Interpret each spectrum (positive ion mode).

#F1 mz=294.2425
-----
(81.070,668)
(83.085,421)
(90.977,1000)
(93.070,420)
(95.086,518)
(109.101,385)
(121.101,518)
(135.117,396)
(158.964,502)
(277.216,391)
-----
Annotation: Ion formula probably C18H32NO2+. tR 300 s.
Fragment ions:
  81.070 C6H9+
  83.085 C6H11+
  93.070 C7H9+
  95.086 C7H11+ (C11H21NO2 lost)
  109.101 C8H13+ (C10H19NO2 lost)
  121.101 C9H13+ (C9H19NO2 lost)
  135.117 C10H15+ (C8H17NO2 lost)
  277.216 C18H29O2+ (NH3 lost)

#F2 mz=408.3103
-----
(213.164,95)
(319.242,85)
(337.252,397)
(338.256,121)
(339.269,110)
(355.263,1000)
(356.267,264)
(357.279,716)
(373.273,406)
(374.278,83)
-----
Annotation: [M+NH4]+ of C24H38O4; a weak lead is 7alpha-hydroxy-3-oxo-5beta-cholan-24-oate, CC(CCC(=O)O)C1CCC2C3C(O)CC4CC(=O)CCC4(C)C3CCC12C or something close to it. tR 300 s.
Fragment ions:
  213.164 C16H21+ (C8H21NO4 lost)
  319.242 C24H31+ (H11NO4 lost)
  337.252 C24H33O+ (H9NO3 lost)
  355.263 C24H35O2+ (2 H2O + NH3 lost)
  373.273 C24H37O3+ (H2O + NH3 lost)
Chance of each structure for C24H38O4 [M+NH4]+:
  7alpha-hydroxy-3-oxo-5beta-cholan-24-oate, CC(CCC(=O)O)C1CCC2C3C(O)CC4CC(=O)CCC4(C)C3CCC12C, p=0.41
  12alpha-hydroxy-3-oxo-5beta-cholan-24-oate, CC(CCC(=O)O)C1CCC2C3CCC4CC(=O)CCC4(C)C3CC(O)C12C, p=0.24
  3beta-Hydroxy-11-oxo-5beta-cholan-24-oic Acid, CC(CCC(=O)O)C1CCC2C3CCC4CC(O)CCC4(C)C3C(=O)CC12C, p=0.06
  CC(CCC(=O)O)C1CCC2C3CC(=O)C4CC(O)CCC4(C)C3CCC12C, p=0.05
  something else, p=0.24

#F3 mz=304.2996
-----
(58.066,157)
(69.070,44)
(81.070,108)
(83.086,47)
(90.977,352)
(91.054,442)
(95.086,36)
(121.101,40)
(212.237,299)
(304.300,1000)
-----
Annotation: Likely Benzododecinium, CCCCCCCCCCCC[N+](C)(C)Cc1ccccc1 or a close isomer (C21H38N, [M]+). tR 300 s.
Fragment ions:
  58.066 C3H8N+
  69.070 C5H9+
  81.070 C6H9+
  83.086 C6H11+
  91.054 C7H7+
  95.086 C7H11+
  121.101 C9H13+ (C12H25N lost)
  212.237 C14H30N+ (C7H8 lost)
  304.300 C21H38N+ precursor
Chance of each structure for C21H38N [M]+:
  Benzododecinium, CCCCCCCCCCCC[N+](C)(C)Cc1ccccc1, p=0.87
  something else, p=0.13

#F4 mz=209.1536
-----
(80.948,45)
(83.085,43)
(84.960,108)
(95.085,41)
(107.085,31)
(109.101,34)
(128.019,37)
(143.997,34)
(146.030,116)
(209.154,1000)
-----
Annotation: Fragments with one fitting formula: 109.101 C8H13+, 107.085 C8H11+, 95.085 C7H11+, 83.085 C6H11+. tR 301 s.

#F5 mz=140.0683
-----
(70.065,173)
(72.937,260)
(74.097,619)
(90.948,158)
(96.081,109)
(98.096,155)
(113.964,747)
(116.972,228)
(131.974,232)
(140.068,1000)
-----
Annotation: Fragments with one fitting formula: 70.065 C4H8N+. tR 301 s.

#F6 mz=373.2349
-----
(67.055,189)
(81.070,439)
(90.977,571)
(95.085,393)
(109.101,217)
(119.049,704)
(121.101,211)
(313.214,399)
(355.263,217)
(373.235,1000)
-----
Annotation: Ion formula probably C21H34NaO4+. This ion alone may not settle the call. tR 301 s.
Fragment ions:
  67.055 C5H7+
  81.070 C6H9+
  95.085 C7H11+
  109.101 C8H13+
  119.049 C8H7O+
  121.101 C9H13+
  313.214 C19H30NaO2+ (C2H4O2 lost)
  373.235 C21H34NaO4+ precursor

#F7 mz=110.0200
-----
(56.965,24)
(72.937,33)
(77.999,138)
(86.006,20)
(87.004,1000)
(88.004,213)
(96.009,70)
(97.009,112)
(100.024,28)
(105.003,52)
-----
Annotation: Probably not a sample metabolite as such: magnesium adduct ion, MgC2H4N3O+. tR 303 s.

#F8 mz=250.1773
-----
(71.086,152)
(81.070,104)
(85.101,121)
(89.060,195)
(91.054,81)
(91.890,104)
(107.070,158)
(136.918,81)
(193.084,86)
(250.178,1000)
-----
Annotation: The ion is C13H25NNaO2+. This ion alone may not settle the call. tR 304 s.

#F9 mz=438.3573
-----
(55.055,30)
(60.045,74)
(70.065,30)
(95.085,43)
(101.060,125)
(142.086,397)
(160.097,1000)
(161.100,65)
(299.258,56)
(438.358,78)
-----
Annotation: C26H48NO4+; most likely C26H47NO4 as [M+H]+. No structure assigned. tR 304 s.
Fragment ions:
  60.045 C2H6NO+
  95.085 C7H11+
  101.060 C5H9O2+
  142.086 C7H12NO2+
  160.097 C7H14NO3+
  299.258 C18H35O3+ (C8H13NO lost)
  438.358 C26H48NO4+ precursor

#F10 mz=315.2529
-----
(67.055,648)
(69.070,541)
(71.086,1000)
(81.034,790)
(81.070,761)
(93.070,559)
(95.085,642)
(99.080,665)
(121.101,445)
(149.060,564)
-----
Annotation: A weak lead: FA 18:1;O2, C18H34O4, [M+H]+. tR 304 s.
Fragment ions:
  67.055 C5H7+
  69.070 C5H9+
  71.086 C5H11+
  81.034 C5H5O+
  81.070 C6H9+
  93.070 C7H9+
  95.085 C7H11+
  99.080 C6H11O+
  121.101 C9H13+ (C9H22O4 lost)

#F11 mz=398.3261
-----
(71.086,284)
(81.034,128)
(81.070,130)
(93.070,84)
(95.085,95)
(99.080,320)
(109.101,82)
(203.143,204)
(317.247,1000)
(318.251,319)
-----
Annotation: C23H44NO4+; most likely C23H40O4 as [M+NH4]+. No structure assigned. tR 305 s.
Fragment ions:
  71.086 C5H11+
  81.034 C5H5O+
  81.070 C6H9+
  93.070 C7H9+
  95.085 C7H11+
  99.080 C6H11O+
  109.101 C8H13+
  203.143 C14H19O+ (C9H25NO3 lost)
  317.247 C21H33O2+ (C2H11NO2 lost)

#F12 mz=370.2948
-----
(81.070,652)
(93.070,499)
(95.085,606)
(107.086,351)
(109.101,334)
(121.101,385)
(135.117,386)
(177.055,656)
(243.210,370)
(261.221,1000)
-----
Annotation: Probably MG 18:3, C21H36O4, as [M+NH4]+. tR 305 s.
Fragment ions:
  81.070 C6H9+
  93.070 C7H9+
  95.085 C7H11+
  107.086 C8H11+
  109.101 C8H13+
  121.101 C9H13+
  135.117 C10H15+
  243.210 C18H27+ (C3H13NO4 lost)
  261.221 C18H29O+ (C3H11NO3 lost)

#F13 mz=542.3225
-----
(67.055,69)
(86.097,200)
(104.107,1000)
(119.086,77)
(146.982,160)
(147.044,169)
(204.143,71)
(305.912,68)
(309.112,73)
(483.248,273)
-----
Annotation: C26H50NNaO7P+; most likely C26H50NO7P as [M+Na]+. No structure assigned. tR 306 s.
Fragment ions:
  67.055 C5H7+
  86.097 C5H12N+
  104.107 C5H14NO+
  119.086 C9H11+
  146.982 C2H5NaO4P+
  147.044 C9H7O2+
  483.248 C23H41NaO7P+ (C3H9N lost)

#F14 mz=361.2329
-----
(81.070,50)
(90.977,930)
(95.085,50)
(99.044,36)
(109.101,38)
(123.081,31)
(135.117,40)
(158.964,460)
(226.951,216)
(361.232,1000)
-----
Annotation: Fragments with one fitting formula: 95.085 C7H11+, 81.070 C6H9+. tR 306 s.

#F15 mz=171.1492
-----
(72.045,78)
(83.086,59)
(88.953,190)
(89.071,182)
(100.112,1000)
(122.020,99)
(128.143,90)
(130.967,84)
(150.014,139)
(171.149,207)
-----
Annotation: C9H19N2O+; most likely C9H18N2O as [M+H]+. No structure assigned. tR 306 s.
Fragment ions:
  72.045 C3H6NO+ (C6H13N lost)
  83.086 C6H11+ (C3H8N2O lost)
  89.071 C3H9N2O+ (C6H10 lost)
  100.112 C6H14N+ (C3H5NO lost)
  128.143 C8H18N+ (HNCO lost)
  171.149 C9H19N2O+ precursor

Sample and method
Sample origin: Homo sapiens
Instrument: Q Exactive
Method: positive mode, Q Exactive
Clinical group: schizophrenia
Material: stool
Dataset: Schizophrenia and aging study
Tags: Metabolomics, Stool, LC/MS
Accession: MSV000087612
